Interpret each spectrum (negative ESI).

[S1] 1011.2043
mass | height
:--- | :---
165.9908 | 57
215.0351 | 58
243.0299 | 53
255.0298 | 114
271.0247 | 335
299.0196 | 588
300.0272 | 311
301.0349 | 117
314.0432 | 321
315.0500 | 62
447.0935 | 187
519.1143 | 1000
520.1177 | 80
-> Ion formula probably C46H43O26-. Likely class: Flavonoids. Estimated probability 0.78. Collision energy 27.5.
Assigned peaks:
- m/z 215.0351 C12H7O4-
- m/z 243.0299 C13H7O5-
- m/z 314.0432 C16H10O7-•
- m/z 447.0935 C21H19O11-
- m/z 519.1143 C24H23O13-

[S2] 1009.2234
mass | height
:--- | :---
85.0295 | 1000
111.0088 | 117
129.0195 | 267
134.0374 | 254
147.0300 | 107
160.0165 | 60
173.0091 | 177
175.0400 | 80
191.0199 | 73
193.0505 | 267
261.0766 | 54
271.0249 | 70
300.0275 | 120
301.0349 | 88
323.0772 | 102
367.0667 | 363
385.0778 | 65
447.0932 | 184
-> Fragments with one fitting formula: 111.0088 C5H3O3-, 85.0295 C4H5O2-. Formula: undetermined. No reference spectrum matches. Collision energy 27.5.

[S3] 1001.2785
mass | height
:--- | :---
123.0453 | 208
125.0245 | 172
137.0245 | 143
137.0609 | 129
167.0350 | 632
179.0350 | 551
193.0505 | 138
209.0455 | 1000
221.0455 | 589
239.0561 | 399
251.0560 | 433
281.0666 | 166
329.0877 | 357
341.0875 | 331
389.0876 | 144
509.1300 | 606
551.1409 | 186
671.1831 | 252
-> Ion formula probably C43H53O27-. Estimated probability 0.80. Collision energy 27.5.
Assigned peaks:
- m/z 123.0453 C7H7O2-
- m/z 125.0245 C6H5O3-
- m/z 137.0245 C7H5O3-
- m/z 137.0609 C8H9O2-
- m/z 167.0350 C8H7O4-
- m/z 179.0350 C9H7O4-
- m/z 193.0505 C10H9O4-
- m/z 209.0455 C10H9O5-
- m/z 221.0455 C11H9O5-
- m/z 239.0561 C11H11O6-
- m/z 251.0560 C12H11O6-
- m/z 281.0666 C13H13O7-
- m/z 329.0877 C14H17O9-
- m/z 341.0875 C15H17O9-
- m/z 389.0876 C19H17O9-
- m/z 509.1300 C23H25O13-
- m/z 551.1409 C25H27O14-
- m/z 671.1831 C29H35O18-

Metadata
Organism listed for the study: Zanthoxylum armatum
Mass spectrometer: Q Exactive
Dataset: Reference metabolome of Zanthoxylum armatum, several tissues, redundant spectra removed
